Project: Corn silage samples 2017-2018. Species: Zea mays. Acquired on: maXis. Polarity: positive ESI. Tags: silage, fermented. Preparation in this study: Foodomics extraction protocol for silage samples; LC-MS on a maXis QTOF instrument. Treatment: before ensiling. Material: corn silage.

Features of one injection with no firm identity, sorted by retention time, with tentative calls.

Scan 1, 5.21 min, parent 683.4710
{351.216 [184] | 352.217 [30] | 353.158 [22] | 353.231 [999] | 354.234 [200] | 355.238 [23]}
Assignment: Best ion formula, uncertain: C36H68NaO10+. (p = 0.52)

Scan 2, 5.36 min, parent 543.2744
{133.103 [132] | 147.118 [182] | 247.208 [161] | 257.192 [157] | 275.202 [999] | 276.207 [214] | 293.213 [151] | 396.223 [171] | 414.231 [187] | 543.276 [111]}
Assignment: Precursor loses C5H7NO3 to 414.231. Formula: undetermined. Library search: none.

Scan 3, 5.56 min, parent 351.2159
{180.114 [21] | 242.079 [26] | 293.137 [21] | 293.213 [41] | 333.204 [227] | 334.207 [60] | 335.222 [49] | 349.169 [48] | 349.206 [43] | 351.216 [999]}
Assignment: C18H32NaO5+; most likely C18H32O5 as [M+Na]+. No structure assigned. This ion alone may not settle the call. (p = 0.74).
Fragment ions: 351.216: precursor | 333.204: C18H30NaO4+ loss of H2O | 293.137: C14H22NaO5+ loss of C4H10

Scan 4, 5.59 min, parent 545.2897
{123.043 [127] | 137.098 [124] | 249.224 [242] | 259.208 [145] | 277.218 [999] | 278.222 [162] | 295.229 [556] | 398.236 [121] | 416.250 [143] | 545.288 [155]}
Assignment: Best ion formula, uncertain: C26H45N2O8S+. (p = 0.56).
Fragment ions: 416.250: C21H38NO5S+ loss of C5H7NO3 | 259.208: C18H27O+ | 249.224: C17H29O+ | 137.098: C9H13O+

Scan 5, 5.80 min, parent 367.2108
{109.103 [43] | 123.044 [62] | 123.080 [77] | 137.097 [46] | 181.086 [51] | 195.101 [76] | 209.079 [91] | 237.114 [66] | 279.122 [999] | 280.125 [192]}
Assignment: Best ion formula, uncertain: C18H32NaO6+. The call may need more than this one scan. (p = 0.50).
Fragment ions: 279.122: C13H20NaO5+ loss of C5H12O | 237.114: C11H18NaO4+ loss of C7H14O2 | 195.101: C9H16NaO3+ loss of C9H16O3 | 181.086: C8H14NaO3+ loss of C10H18O3 | 137.097: C9H13O+ | 109.103: C8H13+

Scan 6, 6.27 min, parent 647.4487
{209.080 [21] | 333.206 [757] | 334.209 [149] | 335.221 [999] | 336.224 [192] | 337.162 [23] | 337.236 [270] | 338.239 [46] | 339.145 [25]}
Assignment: Best ion formula, uncertain: C36H64NaO8+. (p = 0.80).
Fragment ions: 337.236: C18H34NaO4+ | 335.221: C18H32NaO4+ | 333.206: C18H30NaO4+

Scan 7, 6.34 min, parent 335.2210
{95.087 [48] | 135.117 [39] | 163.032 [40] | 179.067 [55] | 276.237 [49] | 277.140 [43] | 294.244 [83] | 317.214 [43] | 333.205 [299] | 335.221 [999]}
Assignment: The ion is C18H32NaO4+. This ion alone may not settle the call.

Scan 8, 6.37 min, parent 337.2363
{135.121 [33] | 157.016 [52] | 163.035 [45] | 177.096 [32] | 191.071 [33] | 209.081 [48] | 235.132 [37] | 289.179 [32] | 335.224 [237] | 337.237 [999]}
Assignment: Best ion formula, uncertain: C18H34NaO4+. This ion alone may not settle the call.

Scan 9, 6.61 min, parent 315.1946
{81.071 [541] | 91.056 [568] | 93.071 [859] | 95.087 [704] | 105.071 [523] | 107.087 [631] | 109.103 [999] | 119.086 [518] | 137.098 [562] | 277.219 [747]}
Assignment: Best ion formula, uncertain: C20H27O3+. (p = 0.84).
Fragment ions: 137.098: C9H13O+ loss of C11H14O2 | 119.086: C9H11+ loss of C11H16O3 | 109.103: C8H13+ | 107.087: C8H11+ | 105.071: C8H9+ | 95.087: C7H11+ | 93.071: C7H9+ | 91.056: C7H7+ | 81.071: C6H9+

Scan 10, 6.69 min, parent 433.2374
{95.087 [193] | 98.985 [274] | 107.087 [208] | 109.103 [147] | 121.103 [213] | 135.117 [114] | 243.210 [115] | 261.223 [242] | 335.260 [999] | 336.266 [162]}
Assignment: C21H38O7P+; most likely C21H37O7P as [M+H]+. No structure assigned. Likely class: Glycerophospholipids. (p = 0.88).
Fragment ions: 335.260: C21H35O3+ loss of H3PO4 | 261.223: C18H29O+ loss of C3H9O6P | 135.117: C10H15+ | 121.103: C9H13+ | 109.103: C8H13+ | 107.087: C8H11+ | 98.985: H4O4P+ | 95.087: C7H11+

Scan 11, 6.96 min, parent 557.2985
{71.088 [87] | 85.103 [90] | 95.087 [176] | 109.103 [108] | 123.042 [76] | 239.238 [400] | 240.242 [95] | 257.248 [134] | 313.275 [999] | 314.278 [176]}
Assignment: A weak lead: SQMG 16:0, C25H48O11S, [M+H]+. (p = 0.63).
Fragment ions: 313.275: C19H37O3+ | 257.248: C16H33O2+ | 239.238: C16H31O+ | 109.103: C8H13+ | 95.087: C7H11+ | 85.103: C6H13+

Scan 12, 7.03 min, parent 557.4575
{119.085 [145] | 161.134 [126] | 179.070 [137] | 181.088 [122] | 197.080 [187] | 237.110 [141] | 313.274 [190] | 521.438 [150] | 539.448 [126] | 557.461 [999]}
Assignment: A weak lead: FA 18:3, C18H30O2, [2M+H]+. This ion alone may not settle the call. (p = 0.62).
Fragment ions: 557.461: precursor | 539.448: C36H59O3+ loss of H2O | 521.438: C36H57O2+ loss of 2 H2O | 313.274: C19H37O3+ | 181.088: C10H13O3+ | 179.070: C10H11O3+ | 161.134: C12H17+ | 119.085: C9H11+

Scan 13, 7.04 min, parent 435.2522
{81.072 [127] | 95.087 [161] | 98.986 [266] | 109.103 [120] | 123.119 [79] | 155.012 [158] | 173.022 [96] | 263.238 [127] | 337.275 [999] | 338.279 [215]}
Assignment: A weak lead: LPA 18:2, C21H39O7P, [M+H]+. A better scan would help confirm this. (p = 0.54).
Fragment ions: 337.275: C21H37O3+ loss of H3PO4 | 263.238: C18H31O+ loss of C3H9O6P | 173.022: C3H10O6P+ | 155.012: C3H8O5P+ | 123.119: C9H15+ | 109.103: C8H13+ | 98.986: H4O4P+ | 95.087: C7H11+ | 81.072: C6H9+

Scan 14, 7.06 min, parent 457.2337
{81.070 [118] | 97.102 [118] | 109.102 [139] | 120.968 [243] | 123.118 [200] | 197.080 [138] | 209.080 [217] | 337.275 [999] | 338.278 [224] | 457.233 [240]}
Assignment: Likely the lipid LPA 18:2 (C21H39O7P, [M+Na]+). (p = 0.71).
Fragment ions: 457.233: precursor | 337.275: C19H38NaO3+ loss of C2HO4P | 197.080: C8H14NaO4+ | 123.118: C9H15+ | 120.968: C2H2O4P+ | 109.102: C8H13+ | 97.102: C7H13+

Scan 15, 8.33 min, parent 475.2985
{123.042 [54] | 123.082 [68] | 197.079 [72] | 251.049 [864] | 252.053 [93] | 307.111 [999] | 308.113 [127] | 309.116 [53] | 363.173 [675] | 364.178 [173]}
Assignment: C28H44O4P+; most likely C28H43O4P as [M+H]+. No structure assigned. (p = 0.87).
Fragment ions: 363.173: C20H28O4P+ loss of C8H16 | 307.111: C16H20O4P+ loss of C12H24 | 251.049: C12H12O4P+ | 123.082: C8H11O+
Chance of each structure for C28H43O4P [M+H]+: bis(2,4-ditert-butylphenyl) hydrogen phosphate, CC(C)(C)c1ccc(OP(=O)(O)Oc2ccc(C(C)(C)C)cc2C(C)(C)C)c(C(C)(C)C)c1 (30%) | bis(2,6-ditert-butylphenyl) hydrogen phosphate, CC(C)(C)c1cccc(C(C)(C)C)c1OP(=O)(O)Oc1c(C(C)(C)C)cccc1C(C)(C)C (7%) | CC(C)(C)CC(C)(C)c1ccc(OP(=O)(O)Oc2ccc(C(C)(C)CC(C)(C)C)cc2)cc1 (4%) | bis(3,5-ditert-butylphenyl) hydrogen phosphate, CC(C)(C)c1cc(OP(=O)(O)Oc2cc(C(C)(C)C)cc(C(C)(C)C)c2)cc(C(C)(C)C)c1 (3%) | none of these (56%)

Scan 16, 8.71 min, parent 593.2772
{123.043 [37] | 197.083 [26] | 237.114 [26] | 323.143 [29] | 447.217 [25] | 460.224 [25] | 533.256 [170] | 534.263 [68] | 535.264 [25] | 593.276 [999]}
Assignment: Best ion formula, uncertain: C32H42NaO9+. (p = 0.50).
Fragment ions: 533.256: C30H38NaO7+ loss of C2H4O2 | 447.217: C26H32NaO5+ loss of C6H10O4

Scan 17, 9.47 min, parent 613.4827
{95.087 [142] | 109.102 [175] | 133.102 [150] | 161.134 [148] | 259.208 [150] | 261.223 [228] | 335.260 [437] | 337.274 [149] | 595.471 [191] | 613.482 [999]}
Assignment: C39H65O5+; most likely C39H64O5 as [M+H]+. No structure assigned. Likely class: Glycerolipids. A better scan would help confirm this. (p = 0.91).
Fragment ions: 613.482: precursor | 337.274: C21H37O3+ | 335.260: C21H35O3+ | 261.223: C18H29O+ | 259.208: C18H27O+ | 161.134: C12H17+ | 133.102: C10H13+ | 109.102: C8H13+ | 95.087: C7H11+

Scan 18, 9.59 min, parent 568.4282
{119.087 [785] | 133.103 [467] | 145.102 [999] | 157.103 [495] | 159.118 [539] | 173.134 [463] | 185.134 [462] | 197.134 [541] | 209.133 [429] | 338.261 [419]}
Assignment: Low-mass fragments fit 119.087 C9H11+. Candidate ion formulas, none certain: C32H58NO7+, score 0.19. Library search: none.

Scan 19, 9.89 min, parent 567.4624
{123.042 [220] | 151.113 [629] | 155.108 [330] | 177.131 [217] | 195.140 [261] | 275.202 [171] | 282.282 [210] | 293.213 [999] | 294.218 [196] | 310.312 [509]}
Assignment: Formula: undetermined. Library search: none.

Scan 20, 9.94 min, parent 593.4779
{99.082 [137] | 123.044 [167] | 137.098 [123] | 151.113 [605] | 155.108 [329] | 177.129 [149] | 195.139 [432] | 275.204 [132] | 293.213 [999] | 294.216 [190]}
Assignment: Best ion formula, uncertain: C36H65O6+. (p = 0.81).
Fragment ions: 293.213: C18H29O3+ | 275.204: C18H27O2+ | 195.139: C12H19O2+ | 177.129: C12H17O+ | 155.108: C9H15O2+ | 151.113: C10H15O+ | 137.098: C9H13O+ | 99.082: C6H11O+

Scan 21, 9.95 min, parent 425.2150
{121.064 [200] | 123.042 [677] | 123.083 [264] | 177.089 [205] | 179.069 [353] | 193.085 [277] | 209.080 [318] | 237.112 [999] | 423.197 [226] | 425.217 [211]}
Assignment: Formula: undetermined. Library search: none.

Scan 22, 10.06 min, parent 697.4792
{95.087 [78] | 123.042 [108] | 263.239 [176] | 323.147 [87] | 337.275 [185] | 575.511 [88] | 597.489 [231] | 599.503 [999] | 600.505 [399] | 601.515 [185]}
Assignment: C39H70O8P+; most likely C39H69O8P as [M+H]+. No structure assigned. (p = 0.74).
Fragment ions: 599.503: C39H67O4+ loss of H3PO4 | 597.489: C39H65O4+ loss of H5O4P | 575.511: C37H67O4+ loss of C2H3O4P | 337.275: C21H37O3+ | 263.239: C18H31O+ | 95.087: C7H11+

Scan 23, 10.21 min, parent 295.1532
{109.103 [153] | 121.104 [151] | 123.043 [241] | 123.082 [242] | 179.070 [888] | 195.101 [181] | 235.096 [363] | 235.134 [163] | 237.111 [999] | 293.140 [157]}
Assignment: Best ion formula, uncertain: C16H23O5+. The call may need more than this one scan.

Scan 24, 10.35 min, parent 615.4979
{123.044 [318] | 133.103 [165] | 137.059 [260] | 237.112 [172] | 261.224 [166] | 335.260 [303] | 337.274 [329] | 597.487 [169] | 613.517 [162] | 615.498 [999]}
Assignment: C39H67O5+; most likely C39H66O5 as [M+H]+. No structure assigned.

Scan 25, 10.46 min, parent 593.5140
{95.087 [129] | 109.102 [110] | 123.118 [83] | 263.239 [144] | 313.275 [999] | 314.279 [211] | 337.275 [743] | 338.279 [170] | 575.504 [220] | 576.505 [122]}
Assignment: Best ion formula, uncertain: C37H69O5+.
Fragment ions: 575.504: C37H67O4+ loss of H2O | 337.275: C21H37O3+ | 313.275: C19H37O3+ | 263.239: C18H31O+ | 123.118: C9H15+ | 109.102: C8H13+ | 95.087: C7H11+

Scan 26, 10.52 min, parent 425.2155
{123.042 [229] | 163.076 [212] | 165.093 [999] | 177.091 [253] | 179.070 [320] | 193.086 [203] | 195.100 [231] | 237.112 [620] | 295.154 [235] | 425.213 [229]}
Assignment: C20H34NaO8+; most likely C20H34O8 as [M+Na]+. No structure assigned. A better scan would help confirm this. (p = 0.84).
Fragment ions: 195.100: C9H16NaO3+ | 177.091: C9H14NaO2+ | 165.093: C10H13O2+

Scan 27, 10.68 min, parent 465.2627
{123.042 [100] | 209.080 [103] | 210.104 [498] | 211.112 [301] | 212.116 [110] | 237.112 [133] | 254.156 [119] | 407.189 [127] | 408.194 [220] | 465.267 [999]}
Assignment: Candidate ion formulas, none certain: C24H37N2O7+, score 0.10. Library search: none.

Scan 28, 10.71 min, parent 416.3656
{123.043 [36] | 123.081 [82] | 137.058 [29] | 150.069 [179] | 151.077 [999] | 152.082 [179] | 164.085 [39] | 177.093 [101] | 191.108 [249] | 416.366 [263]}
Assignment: Candidate ion formulas, none certain: C26H46N3O+, score 0.17. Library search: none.

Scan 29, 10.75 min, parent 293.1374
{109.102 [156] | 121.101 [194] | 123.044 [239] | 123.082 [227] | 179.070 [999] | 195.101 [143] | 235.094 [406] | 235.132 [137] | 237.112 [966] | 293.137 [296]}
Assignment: Candidate ion formulas, none certain: C12H25N2O2S2+, score 0.09. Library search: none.

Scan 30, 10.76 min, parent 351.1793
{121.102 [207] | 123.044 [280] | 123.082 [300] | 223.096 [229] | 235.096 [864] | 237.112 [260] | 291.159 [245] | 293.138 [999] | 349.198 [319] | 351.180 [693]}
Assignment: C17H28NaO6+; most likely C17H28O6 as [M+Na]+. No structure assigned. (p = 0.79).
Fragment ions: 351.180: precursor | 291.159: C15H24NaO4+ loss of C2H4O2 | 237.112: C11H18NaO4+ loss of C6H10O2 | 235.096: C11H16NaO4+ loss of C6H12O2 | 223.096: C10H16NaO4+ loss of C7H12O2 | 123.082: C8H11O+
